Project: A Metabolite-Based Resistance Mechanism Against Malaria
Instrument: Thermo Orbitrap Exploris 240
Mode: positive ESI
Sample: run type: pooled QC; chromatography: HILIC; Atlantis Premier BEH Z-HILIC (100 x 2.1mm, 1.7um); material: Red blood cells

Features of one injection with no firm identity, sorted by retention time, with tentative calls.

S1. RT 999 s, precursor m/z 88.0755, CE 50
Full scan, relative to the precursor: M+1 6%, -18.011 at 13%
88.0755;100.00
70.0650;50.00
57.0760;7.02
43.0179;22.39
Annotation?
Ion C4H10NO+, likely [M+H]+ of C4H9NO; structure open. Estimated probability 0.84.
Annotated peaks: 43.0179 C2H3O+; 70.0650 C4H8N+; 88.0755 precursor
Structure candidates for C4H9NO [M+H]+, most likely first: 2-(1-Aziridinyl)ethanol, OCCN1CC1 0.32; 3-aminobut-3-en-2-ol, C=C(N)C(C)O 0.04; other 0.64

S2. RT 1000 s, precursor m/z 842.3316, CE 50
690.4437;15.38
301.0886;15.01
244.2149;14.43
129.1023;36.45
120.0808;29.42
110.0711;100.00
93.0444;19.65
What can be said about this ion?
Not annotated. The spectrum may be mixed.

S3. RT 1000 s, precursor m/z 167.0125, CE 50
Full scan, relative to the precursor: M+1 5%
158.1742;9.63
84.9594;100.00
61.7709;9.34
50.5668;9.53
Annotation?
Likely calcium adduct ion: CaC5H7N2O2+. A better scan would help confirm this. Estimated probability 0.74.

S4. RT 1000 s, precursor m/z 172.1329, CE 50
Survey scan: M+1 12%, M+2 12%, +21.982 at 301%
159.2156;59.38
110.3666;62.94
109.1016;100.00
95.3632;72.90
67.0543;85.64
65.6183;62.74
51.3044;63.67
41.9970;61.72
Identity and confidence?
Ion C9H18NO2+, likely [M+H]+ of C9H17NO2; structure open. Much of the strong signal is not assigned to this ion.

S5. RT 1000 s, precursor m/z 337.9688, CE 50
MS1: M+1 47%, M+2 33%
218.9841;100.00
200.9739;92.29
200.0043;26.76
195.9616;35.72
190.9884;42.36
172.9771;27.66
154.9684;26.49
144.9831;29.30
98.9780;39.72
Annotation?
Reads as inorganic or metal-containing ion. Estimated probability 0.80.

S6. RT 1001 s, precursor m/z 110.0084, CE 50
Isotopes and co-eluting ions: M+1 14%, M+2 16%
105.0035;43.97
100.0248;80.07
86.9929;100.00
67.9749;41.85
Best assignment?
Likely magnesium adduct ion: MgC3H4NO2+. A better scan would help confirm this. Estimated probability 0.94.

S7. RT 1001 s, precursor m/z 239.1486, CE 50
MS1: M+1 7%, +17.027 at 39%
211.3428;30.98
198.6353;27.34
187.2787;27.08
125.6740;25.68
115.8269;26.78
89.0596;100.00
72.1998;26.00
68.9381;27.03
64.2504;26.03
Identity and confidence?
Ion formula C10H23O6+; adduct and structure open. A better scan would help confirm this. Much of the strong signal is not assigned to this ion.

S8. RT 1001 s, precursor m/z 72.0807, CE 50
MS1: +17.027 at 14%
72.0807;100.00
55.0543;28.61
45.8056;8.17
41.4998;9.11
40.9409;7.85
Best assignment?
Ion formula C4H10N+; adduct and structure open. A better scan would help confirm this. Estimated probability 0.98.
Annotated peaks: 55.0543 C4H7+; 72.0807 precursor

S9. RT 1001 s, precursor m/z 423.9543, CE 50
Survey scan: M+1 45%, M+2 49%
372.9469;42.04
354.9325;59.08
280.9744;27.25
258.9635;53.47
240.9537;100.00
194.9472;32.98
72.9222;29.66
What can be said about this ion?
Reads as inorganic or metal-containing ion. Estimated probability 0.80.

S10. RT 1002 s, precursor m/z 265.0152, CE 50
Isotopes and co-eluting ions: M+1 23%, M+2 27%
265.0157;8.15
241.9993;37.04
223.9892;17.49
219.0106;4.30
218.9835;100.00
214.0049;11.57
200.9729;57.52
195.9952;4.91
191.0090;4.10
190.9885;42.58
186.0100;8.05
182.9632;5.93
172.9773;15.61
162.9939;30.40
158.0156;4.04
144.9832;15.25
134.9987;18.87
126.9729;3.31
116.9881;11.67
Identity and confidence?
Reads as metal adduct ion. Estimated probability 0.66.

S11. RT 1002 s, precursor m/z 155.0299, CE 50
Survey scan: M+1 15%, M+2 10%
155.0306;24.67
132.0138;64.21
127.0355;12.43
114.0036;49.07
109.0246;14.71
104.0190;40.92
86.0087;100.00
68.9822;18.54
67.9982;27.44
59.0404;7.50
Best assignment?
Likely magnesium adduct ion: MgC4H7N2O3+. Estimated probability 0.65.

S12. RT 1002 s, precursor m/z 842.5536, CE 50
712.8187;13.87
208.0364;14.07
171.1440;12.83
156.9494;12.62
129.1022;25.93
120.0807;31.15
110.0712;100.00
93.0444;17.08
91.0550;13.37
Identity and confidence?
No confident match or formula. The spectrum may be mixed.

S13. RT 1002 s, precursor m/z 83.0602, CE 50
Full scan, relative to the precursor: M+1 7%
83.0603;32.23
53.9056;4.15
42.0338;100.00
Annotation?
Ion formula C4H7N2+; adduct and structure open. A better scan would help confirm this. Estimated probability 0.98.
Annotated peaks: 42.0338 C2H4N+; 83.0603 precursor

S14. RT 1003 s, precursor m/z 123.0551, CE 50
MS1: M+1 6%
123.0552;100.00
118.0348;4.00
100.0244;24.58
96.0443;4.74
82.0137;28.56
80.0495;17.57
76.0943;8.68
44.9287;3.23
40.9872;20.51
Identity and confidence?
Ion formula C6H7N2O+; adduct and structure open.

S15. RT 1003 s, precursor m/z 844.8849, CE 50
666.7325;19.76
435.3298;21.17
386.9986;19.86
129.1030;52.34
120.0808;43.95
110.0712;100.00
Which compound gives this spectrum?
Unassigned.

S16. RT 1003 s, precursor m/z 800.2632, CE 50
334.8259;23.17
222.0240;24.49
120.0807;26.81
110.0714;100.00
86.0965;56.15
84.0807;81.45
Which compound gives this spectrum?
Unassigned. The spectrum may be mixed.
